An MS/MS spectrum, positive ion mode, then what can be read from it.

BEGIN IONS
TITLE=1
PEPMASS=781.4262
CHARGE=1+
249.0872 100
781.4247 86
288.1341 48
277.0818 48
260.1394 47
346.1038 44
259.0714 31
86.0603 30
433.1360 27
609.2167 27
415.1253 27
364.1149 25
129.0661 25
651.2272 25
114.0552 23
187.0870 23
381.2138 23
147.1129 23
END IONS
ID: Fragments with one fitting formula: 147.1129 C6H15N2O2+, 114.0552 C5H8NO2+, 86.0603 C4H8NO+. RT = 162 s

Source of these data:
Organism or sample type: Amycolatopsis
Mass spectrometer: Q-Exactive
Study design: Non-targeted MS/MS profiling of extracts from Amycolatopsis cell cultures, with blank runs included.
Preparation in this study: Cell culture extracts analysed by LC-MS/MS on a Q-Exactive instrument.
Method: Q-Exactive LC-MS/MS
Material: cell culture extract
Title: Amycolatopsis Extracts
